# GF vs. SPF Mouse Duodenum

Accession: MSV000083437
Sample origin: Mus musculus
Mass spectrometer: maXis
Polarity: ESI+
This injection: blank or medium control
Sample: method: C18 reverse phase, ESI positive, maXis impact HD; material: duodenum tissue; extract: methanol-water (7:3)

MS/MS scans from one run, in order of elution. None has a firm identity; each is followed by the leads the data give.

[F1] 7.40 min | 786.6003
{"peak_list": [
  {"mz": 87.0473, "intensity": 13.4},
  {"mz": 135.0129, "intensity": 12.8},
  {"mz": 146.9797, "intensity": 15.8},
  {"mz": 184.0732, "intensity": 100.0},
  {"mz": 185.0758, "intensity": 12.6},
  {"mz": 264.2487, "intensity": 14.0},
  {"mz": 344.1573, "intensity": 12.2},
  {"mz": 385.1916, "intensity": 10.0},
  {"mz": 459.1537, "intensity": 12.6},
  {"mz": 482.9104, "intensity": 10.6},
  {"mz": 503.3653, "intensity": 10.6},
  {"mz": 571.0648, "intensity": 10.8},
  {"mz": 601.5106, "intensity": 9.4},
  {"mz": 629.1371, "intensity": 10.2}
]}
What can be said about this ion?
Best ion formula, uncertain: C44H85NO8P+.

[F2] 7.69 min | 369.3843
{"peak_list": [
  {"mz": 85.0979, "intensity": 9.9},
  {"mz": 95.0826, "intensity": 7.3},
  {"mz": 137.1298, "intensity": 6.8},
  {"mz": 140.9598, "intensity": 7.8},
  {"mz": 222.9445, "intensity": 7.1},
  {"mz": 238.7287, "intensity": 6.5},
  {"mz": 265.1281, "intensity": 7.8},
  {"mz": 266.9762, "intensity": 7.1},
  {"mz": 267.1419, "intensity": 9.9},
  {"mz": 303.1896, "intensity": 6.5},
  {"mz": 307.1866, "intensity": 7.8},
  {"mz": 324.3246, "intensity": 100.0, "assignment": "C21H42NO+"},
  {"mz": 325.3262, "intensity": 16.7},
  {"mz": 347.1245, "intensity": 6.5}
]}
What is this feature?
Best ion formula, uncertain: C23H49N2O+.
Possible structures for C23H48N2O [M+H]+ (probability): 0.31 Stearamidopropyl dimethylamine, CCCCCCCCCCCCCCCCCC(=O)NCCCN(C)C; 0.13 N-[3-(dimethylamino)propyl]-16-methylheptadecanamide, CC(C)CCCCCCCCCCCCCCC(=O)NCCCN(C)C; 0.04 N-[1-(dimethylamino)propan-2-yl]octadecanamide, CCCCCCCCCCCCCCCCCC(=O)NC(C)CN(C)C; 0.52 not listed

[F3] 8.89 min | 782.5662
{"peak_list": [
  {"mz": 104.1066, "intensity": 13.6, "assignment": "C5H14NO+"},
  {"mz": 135.1143, "intensity": 8.9},
  {"mz": 164.9224, "intensity": 8.2},
  {"mz": 174.0989, "intensity": 10.1},
  {"mz": 184.0735, "intensity": 100.0},
  {"mz": 203.1215, "intensity": 8.4},
  {"mz": 389.3027, "intensity": 10.5, "assignment": "C23H42NaO3+"},
  {"mz": 399.2370, "intensity": 9.0},
  {"mz": 548.7136, "intensity": 8.9},
  {"mz": 579.2829, "intensity": 8.2},
  {"mz": 599.5001, "intensity": 11.6, "assignment": "C37H68NaO4+"},
  {"mz": 641.5774, "intensity": 9.5},
  {"mz": 723.4907, "intensity": 8.6, "assignment": "C39H73NaO8P+"},
  {"mz": 780.5505, "intensity": 10.5}
]}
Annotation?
Best ion formula, uncertain: C42H82NNaO8P+. Class: Glycerophospholipids.

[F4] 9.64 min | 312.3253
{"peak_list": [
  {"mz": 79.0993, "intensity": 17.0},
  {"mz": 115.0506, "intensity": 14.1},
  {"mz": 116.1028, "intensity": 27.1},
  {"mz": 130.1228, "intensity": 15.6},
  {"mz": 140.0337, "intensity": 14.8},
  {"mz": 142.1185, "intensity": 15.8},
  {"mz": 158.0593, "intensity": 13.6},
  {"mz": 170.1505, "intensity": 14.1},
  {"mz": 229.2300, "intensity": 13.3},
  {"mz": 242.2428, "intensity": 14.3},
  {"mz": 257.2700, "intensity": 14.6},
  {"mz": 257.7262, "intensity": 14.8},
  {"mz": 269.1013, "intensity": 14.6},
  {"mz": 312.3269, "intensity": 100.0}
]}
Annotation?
Best ion formula, uncertain: C20H42NO+. This scan alone may not settle the call.

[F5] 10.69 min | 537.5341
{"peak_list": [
  {"mz": 159.1160, "intensity": 5.0, "assignment": "C12H15+"},
  {"mz": 196.0955, "intensity": 5.4},
  {"mz": 254.2470, "intensity": 11.7, "assignment": "C16H32NO+"},
  {"mz": 265.8019, "intensity": 5.2},
  {"mz": 281.2941, "intensity": 17.5, "assignment": "C18H37N2+"},
  {"mz": 282.2795, "intensity": 100.0, "assignment": "C18H36NO+"},
  {"mz": 282.3318, "intensity": 4.9},
  {"mz": 283.2829, "intensity": 17.5},
  {"mz": 285.1728, "intensity": 5.0},
  {"mz": 299.3075, "intensity": 28.2},
  {"mz": 300.2996, "intensity": 8.2},
  {"mz": 426.7912, "intensity": 10.3},
  {"mz": 516.3365, "intensity": 5.0},
  {"mz": 537.5320, "intensity": 11.7, "assignment": "C34H69N2O2+ precursor"}
]}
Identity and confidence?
Likely formula C34H68N2O2 ([M+H]+, ion C34H69N2O2+). Class: Fatty Acyls.
Possible structures for C34H68N2O2 [M+H]+ (probability): 0.38 N-[2-(hexadecanoylamino)ethyl]hexadecanamide, CCCCCCCCCCCCCCCC(=O)NCCNC(=O)CCCCCCCCCCCCCCC; 0.06 2-hexyl-N-[2-(2-hexyldecanoylamino)ethyl]decanamide, CCCCCCCCC(CCCCCC)C(=O)NCCNC(=O)C(CCCCCC)CCCCCCCC; 0.56 not listed

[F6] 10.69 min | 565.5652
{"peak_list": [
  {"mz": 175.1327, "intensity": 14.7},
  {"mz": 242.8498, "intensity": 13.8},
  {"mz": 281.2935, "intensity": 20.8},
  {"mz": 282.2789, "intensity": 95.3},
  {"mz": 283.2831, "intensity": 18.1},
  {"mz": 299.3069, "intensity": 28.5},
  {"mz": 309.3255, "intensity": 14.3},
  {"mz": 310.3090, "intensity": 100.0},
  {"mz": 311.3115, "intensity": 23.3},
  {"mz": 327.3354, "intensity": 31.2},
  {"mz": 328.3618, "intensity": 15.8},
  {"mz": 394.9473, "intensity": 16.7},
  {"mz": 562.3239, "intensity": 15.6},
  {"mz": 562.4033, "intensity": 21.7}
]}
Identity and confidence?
Best ion formula, uncertain: C36H73N2O2+.

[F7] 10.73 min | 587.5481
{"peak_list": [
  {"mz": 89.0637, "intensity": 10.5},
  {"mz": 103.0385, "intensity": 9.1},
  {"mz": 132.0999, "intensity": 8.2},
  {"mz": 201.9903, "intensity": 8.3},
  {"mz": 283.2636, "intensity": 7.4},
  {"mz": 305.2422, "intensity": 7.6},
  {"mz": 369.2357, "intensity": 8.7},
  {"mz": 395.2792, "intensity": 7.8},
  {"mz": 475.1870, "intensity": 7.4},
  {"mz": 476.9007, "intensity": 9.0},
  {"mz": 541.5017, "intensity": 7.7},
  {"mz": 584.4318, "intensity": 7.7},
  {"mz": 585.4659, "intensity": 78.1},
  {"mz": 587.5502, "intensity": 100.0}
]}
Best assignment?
Best ion formula, uncertain: C36H72N2NaO2+. Another ion of the same compound would help confirm this.

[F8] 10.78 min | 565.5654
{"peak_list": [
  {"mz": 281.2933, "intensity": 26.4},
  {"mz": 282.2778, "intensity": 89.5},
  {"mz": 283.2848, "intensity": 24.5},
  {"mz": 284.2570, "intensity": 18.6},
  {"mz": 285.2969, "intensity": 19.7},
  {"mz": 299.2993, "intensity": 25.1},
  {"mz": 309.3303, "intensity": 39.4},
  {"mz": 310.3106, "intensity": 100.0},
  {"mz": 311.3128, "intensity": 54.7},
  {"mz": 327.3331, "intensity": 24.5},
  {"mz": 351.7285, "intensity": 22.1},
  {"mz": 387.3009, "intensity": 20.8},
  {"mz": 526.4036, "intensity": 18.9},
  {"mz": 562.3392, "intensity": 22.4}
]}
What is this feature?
Best ion formula, uncertain: C36H73N2O2+. Much of the strong signal is not assigned to this ion.

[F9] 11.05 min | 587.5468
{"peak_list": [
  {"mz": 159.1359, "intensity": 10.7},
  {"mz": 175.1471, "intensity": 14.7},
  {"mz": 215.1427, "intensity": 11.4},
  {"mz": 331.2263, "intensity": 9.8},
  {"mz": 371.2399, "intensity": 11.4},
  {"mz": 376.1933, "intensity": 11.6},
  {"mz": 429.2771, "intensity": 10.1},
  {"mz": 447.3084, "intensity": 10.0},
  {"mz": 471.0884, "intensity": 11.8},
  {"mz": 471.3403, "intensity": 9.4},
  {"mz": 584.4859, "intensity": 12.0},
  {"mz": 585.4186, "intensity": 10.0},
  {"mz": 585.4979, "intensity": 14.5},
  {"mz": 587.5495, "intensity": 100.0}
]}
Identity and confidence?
Best ion formula, uncertain: C36H72N2NaO2+. Another ion of the same compound would help confirm this.

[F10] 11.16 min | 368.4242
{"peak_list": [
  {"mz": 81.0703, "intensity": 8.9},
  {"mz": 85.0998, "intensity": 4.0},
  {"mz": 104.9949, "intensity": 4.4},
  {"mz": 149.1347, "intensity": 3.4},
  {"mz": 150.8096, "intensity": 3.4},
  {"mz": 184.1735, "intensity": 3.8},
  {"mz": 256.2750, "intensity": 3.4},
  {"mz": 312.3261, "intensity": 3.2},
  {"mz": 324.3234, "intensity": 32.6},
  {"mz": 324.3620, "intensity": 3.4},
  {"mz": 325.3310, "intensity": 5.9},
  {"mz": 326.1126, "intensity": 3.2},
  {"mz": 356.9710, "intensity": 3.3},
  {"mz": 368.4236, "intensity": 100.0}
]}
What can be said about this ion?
Best ion formula, uncertain: C25H54N+.

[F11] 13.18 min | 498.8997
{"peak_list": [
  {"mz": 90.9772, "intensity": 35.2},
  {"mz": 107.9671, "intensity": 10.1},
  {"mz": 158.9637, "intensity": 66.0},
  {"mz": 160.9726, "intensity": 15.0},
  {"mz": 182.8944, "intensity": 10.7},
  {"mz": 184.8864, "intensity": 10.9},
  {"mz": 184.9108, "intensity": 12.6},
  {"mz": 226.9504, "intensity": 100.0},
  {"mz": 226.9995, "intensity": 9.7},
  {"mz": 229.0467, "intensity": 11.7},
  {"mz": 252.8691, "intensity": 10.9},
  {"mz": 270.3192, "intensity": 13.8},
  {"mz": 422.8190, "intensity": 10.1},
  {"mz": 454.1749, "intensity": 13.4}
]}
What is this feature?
Likely inorganic or metal-containing ion.
